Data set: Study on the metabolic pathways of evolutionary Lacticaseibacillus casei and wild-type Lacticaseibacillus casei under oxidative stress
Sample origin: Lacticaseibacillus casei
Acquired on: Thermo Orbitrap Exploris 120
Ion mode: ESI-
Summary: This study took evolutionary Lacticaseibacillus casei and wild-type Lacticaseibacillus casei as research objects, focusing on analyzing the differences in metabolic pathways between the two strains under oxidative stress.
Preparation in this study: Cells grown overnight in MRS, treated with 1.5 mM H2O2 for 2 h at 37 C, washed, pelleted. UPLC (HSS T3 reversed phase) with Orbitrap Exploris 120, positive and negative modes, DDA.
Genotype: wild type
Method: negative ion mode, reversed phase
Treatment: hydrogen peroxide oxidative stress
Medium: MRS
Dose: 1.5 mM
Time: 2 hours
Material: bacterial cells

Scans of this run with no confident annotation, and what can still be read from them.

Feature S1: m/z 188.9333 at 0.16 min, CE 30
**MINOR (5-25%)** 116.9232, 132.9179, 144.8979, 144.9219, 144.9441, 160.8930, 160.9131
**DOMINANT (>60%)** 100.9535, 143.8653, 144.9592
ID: Likely inorganic or metal-containing ion. (p = 0.80) The spectrum may be mixed.

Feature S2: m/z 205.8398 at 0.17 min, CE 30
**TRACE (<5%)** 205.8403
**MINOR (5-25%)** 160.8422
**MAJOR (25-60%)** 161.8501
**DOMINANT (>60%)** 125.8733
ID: Likely inorganic or metal-containing ion. (p = 0.80)

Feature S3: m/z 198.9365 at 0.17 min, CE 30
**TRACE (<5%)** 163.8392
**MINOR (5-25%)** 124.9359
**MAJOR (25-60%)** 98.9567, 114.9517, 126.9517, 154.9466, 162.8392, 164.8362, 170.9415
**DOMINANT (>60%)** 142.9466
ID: Likely inorganic or metal-containing ion. (p = 0.80)

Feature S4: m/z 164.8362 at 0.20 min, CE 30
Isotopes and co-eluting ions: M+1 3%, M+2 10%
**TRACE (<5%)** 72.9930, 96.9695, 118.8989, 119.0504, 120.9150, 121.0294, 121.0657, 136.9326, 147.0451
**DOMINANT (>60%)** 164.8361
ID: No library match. No confident formula.

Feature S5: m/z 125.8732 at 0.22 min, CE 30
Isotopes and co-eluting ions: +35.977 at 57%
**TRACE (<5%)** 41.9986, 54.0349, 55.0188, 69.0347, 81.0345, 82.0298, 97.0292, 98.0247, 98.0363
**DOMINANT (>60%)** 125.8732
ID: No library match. No confident formula.

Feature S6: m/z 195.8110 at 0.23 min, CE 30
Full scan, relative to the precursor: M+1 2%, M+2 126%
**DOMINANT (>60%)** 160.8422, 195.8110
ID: Likely inorganic or metal-containing ion. (p = 0.80)

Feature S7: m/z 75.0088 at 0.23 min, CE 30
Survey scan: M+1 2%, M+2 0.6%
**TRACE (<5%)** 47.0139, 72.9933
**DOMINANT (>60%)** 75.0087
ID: Ion formula C2H3O3-; adduct and structure open. May be an in-source fragment.

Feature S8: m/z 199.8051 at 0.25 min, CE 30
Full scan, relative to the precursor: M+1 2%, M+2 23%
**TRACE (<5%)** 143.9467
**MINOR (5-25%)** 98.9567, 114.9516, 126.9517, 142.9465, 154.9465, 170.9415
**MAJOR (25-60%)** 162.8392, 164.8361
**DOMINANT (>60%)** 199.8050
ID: Likely inorganic or metal-containing ion. (p = 0.80)

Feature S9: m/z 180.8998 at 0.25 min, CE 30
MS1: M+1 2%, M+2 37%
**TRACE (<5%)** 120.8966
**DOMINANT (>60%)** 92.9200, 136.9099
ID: Likely inorganic or metal-containing ion. (p = 0.80)

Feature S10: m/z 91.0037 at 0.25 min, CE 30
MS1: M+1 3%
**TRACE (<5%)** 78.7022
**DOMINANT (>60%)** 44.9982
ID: Ion formula C2H3O4-; adduct and structure open. This scan alone may not settle the call. (p = 0.93).
Assigned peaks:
- m/z 44.9982 CHO2- loss of CH2O2

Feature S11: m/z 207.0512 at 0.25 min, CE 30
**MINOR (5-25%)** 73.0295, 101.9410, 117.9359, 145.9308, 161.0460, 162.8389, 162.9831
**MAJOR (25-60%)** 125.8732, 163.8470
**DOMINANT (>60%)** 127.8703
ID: Ion formula C7H11O7-; adduct and structure open. Some main peaks are unassigned, so the spectrum may be mixed. The spectrum may be mixed.

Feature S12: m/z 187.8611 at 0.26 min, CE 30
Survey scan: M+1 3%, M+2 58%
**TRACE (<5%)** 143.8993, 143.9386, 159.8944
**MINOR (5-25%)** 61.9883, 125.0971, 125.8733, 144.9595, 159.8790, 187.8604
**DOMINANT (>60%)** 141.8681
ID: Likely inorganic or metal-containing ion. (p = 0.80)

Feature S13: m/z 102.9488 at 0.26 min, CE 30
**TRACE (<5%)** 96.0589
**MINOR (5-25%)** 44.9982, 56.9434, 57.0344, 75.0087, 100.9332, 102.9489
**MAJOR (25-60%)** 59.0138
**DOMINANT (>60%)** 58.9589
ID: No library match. No confident formula. Precursor loses CO2 to 58.9589, CH2O2 to 56.9434.

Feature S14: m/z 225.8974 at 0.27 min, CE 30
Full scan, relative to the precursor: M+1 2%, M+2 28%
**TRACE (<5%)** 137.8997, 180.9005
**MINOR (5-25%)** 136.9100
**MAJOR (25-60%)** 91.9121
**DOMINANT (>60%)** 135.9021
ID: Likely inorganic or metal-containing ion. (p = 0.80)

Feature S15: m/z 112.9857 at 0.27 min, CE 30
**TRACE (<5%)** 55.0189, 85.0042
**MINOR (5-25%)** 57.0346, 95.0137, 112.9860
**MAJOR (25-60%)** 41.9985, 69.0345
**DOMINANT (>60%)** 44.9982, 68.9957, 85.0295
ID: Ion formula C2F3O2-; adduct and structure open. Some main peaks are unassigned, so the spectrum may be mixed. The spectrum may be mixed.

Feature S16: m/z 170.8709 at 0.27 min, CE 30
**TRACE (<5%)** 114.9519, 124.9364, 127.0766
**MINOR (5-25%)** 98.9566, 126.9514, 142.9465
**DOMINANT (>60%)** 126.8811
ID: Likely inorganic or metal-containing ion. (p = 0.80)

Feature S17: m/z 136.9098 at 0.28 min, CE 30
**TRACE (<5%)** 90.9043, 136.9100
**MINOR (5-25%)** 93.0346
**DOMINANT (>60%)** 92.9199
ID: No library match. No confident formula. Precursor loses CO2 to 92.9199.

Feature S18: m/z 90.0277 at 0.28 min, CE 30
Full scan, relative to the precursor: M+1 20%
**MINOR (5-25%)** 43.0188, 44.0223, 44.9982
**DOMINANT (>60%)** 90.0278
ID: Ion formula C3H5O3-; adduct and structure open. What was isolated is the M+1 isotope of that ion. (p = 0.98)

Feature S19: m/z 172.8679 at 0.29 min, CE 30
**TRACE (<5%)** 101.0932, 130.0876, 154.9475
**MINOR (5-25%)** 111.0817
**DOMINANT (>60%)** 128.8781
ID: Likely inorganic or metal-containing ion. (p = 0.80)

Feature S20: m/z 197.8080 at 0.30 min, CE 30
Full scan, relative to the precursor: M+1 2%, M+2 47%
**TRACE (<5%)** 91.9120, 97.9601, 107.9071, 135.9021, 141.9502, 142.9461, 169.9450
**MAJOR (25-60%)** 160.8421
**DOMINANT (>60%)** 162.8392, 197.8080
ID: Likely inorganic or metal-containing ion. (p = 0.80)

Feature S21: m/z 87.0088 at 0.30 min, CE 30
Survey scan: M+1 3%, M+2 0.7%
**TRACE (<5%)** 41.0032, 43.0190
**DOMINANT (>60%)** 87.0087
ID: Ion formula C3H3O3-; adduct and structure open. (p = 1.00).
Assigned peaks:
- m/z 41.0032 C2HO- loss of CH2O2
- m/z 43.0190 C2H3O- loss of CO2
- m/z 87.0087 C3H3O3- (precursor)

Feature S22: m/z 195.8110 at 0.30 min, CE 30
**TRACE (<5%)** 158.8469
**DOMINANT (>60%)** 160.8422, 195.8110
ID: Likely inorganic or metal-containing ion. (p = 0.80)

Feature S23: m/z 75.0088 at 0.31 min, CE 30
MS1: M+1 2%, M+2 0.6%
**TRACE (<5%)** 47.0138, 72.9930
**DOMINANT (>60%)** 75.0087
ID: Ion formula C2H3O3-; adduct and structure open. May be an in-source fragment.

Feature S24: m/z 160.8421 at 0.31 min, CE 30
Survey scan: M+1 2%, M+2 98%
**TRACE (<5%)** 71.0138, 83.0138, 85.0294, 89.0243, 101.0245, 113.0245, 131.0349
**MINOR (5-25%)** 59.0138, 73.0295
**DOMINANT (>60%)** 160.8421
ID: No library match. No confident formula.

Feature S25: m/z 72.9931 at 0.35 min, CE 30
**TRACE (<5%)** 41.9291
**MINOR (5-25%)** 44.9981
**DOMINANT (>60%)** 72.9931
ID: Ion formula C2HO3-; adduct and structure open. (p = 1.00).
Assigned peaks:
- m/z 44.9981 CHO2- loss of CO
- m/z 72.9931 C2HO3- (precursor)

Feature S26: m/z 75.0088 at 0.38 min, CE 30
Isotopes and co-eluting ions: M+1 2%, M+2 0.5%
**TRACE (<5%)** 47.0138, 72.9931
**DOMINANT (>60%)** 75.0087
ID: Ion formula C2H3O3-; adduct and structure open. May be an in-source fragment.

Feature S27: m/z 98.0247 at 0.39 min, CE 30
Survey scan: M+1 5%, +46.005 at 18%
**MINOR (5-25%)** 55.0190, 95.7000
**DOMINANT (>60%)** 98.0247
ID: Ion C4H4NO2-, likely [M-H]- of C4H5NO2; structure open. This scan alone may not settle the call. (p = 0.88).
Candidates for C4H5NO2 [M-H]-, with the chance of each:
- Succinimide, O=C1CCC(=O)N1 0.35
- none of these 0.65
Assigned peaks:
- m/z 55.0190 C3H3O- loss of HNCO
- m/z 98.0247 C4H4NO2- (precursor)

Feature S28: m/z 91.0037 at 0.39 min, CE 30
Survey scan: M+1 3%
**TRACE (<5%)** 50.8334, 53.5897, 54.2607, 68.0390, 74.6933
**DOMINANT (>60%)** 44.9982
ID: Ion formula C2H3O4-; adduct and structure open. This scan alone may not settle the call. (p = 0.94).
Assigned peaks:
- m/z 44.9982 CHO2- loss of CH2O2

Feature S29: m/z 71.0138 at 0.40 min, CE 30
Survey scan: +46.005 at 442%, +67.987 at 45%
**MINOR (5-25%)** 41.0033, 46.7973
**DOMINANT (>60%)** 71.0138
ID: Ion formula C3H3O2-; adduct and structure open. This scan alone may not settle the call. (p = 0.98).
Candidates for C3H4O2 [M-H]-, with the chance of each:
- Acrylic acid, C=CC(=O)O 0.31
- 3-methylideneoxiran-2-ol, C=C1OC1O 0.04
- oxiran-2-ylidenemethanol, OC=C1CO1 0.04
- none of these 0.61
Assigned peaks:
- m/z 41.0033 C2HO- loss of CH2O
- m/z 71.0138 C3H3O2- (precursor)

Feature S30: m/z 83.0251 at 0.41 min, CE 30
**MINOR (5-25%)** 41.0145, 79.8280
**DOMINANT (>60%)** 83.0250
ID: Ion formula C3H3N2O-; adduct and structure open. This scan alone may not settle the call. (p = 0.98) The spectrum may be mixed.
Candidates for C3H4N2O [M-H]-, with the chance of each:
- 1,3-Dihydroimidazol-2-one, O=c1[nH]cc[nH]1 0.29
- Cyanoacetamide, N#CCC(N)=O 0.05
- 4H-1,3-oxazol-5-imine, N=C1CN=CO1 0.03
- none of these 0.63
